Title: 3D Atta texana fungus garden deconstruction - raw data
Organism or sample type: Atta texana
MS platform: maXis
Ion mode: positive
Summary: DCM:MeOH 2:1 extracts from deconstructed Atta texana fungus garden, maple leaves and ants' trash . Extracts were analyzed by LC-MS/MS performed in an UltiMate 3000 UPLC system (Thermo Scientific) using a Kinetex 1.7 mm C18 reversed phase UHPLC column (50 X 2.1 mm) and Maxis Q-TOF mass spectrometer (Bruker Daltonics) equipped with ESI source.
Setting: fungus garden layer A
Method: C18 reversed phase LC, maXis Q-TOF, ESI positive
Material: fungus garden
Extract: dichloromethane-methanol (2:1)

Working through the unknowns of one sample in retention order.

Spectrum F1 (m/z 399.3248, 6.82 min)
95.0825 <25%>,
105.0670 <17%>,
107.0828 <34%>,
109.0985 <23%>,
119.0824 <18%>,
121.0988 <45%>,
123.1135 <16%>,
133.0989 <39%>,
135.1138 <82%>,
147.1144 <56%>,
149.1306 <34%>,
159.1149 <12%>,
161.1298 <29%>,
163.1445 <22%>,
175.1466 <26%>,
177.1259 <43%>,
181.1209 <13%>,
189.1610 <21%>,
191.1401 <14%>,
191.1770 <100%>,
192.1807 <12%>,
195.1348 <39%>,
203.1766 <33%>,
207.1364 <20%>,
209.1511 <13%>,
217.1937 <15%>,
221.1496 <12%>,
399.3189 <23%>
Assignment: Best ion formula, uncertain: C27H43O2+. This scan alone may not settle the call. Much of the strong signal is not assigned to this ion.

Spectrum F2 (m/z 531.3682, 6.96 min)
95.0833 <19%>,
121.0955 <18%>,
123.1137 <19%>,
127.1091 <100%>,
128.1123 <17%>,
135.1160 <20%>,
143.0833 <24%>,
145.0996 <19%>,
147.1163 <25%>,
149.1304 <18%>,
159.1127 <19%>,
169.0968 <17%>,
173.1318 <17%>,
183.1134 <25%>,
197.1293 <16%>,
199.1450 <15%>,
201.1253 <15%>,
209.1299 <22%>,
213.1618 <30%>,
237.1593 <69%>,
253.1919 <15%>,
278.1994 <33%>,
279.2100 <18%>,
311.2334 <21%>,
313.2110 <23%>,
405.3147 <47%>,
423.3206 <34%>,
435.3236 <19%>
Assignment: Best ion formula, uncertain: C32H51O6+. This scan alone may not settle the call. Much of the strong signal is not assigned to this ion.

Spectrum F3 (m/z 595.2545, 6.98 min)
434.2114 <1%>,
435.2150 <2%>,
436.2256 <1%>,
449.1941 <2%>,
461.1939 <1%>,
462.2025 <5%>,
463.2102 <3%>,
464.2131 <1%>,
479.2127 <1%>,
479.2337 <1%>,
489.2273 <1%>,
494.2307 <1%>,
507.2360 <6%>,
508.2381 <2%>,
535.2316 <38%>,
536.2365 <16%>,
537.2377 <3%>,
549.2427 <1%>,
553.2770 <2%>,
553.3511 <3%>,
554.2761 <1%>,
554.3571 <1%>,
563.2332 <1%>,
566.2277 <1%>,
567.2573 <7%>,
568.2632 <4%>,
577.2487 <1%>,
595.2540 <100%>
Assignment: Precursor loses C2H4O2 to 535.2316. Likely formula C34H34N4O6 ([M+H]+, ion C34H35N4O6+). This scan alone may not settle the call.

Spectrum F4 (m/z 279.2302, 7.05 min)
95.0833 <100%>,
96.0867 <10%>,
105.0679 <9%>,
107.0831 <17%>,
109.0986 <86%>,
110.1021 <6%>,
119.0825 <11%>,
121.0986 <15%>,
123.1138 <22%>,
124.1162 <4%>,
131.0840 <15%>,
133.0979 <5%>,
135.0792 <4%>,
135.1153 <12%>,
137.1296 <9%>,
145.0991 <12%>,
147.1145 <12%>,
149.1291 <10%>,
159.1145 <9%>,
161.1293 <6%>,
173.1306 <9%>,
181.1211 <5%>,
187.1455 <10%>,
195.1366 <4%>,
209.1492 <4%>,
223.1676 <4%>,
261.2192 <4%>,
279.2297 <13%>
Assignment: Best ion formula, uncertain: C18H31O2+. This scan alone may not settle the call. Much of the strong signal is not assigned to this ion.

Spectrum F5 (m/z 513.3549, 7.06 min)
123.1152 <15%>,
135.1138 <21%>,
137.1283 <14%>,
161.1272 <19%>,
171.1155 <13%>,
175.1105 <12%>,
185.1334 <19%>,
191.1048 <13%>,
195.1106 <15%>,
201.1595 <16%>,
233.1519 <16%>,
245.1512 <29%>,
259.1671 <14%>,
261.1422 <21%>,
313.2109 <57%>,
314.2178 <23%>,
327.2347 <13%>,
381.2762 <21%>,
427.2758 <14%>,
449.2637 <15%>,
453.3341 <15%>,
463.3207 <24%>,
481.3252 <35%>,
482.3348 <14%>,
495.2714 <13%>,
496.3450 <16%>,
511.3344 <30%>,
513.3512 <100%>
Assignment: Precursor loses C2H4O2 to 453.3341. Formula: undetermined. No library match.

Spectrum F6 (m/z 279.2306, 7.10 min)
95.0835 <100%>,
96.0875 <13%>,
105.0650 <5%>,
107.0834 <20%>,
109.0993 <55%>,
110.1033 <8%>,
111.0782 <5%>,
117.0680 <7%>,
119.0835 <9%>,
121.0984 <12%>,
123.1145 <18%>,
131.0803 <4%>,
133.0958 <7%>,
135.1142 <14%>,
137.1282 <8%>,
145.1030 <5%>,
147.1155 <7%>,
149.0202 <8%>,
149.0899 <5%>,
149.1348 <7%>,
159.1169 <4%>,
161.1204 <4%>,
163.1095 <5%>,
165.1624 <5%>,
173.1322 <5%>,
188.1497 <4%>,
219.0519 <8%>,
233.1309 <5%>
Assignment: Best ion formula, uncertain: C18H31O2+. This scan alone may not settle the call. Much of the strong signal is not assigned to this ion.

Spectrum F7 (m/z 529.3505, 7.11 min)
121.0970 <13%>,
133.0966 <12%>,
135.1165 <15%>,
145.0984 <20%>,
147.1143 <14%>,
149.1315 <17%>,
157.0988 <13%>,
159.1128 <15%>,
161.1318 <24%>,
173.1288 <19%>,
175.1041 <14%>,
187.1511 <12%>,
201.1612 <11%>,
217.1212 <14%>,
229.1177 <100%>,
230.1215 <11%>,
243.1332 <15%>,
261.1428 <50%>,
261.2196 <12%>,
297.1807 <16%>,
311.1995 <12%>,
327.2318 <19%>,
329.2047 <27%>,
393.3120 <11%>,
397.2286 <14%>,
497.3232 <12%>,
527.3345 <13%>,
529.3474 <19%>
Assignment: Precursor loses CH4O to 497.3232. Small ions: 161.1318 C12H17+, 159.1128 C7H15N2O2+, 135.1165 C10H15+, 121.0970 C4H13N2O2+. Formula: undetermined. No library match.

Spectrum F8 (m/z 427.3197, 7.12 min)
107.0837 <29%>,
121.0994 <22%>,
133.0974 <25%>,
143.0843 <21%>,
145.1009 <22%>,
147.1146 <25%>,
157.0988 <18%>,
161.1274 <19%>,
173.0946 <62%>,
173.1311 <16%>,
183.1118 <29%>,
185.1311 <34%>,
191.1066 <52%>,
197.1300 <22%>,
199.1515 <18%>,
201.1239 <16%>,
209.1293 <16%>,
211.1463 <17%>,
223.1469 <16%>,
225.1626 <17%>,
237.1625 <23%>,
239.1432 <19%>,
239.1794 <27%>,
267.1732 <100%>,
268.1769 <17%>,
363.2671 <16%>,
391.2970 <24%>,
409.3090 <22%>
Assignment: Precursor loses H2O to 409.3090. The ion is C28H43O3+. This scan alone may not settle the call.
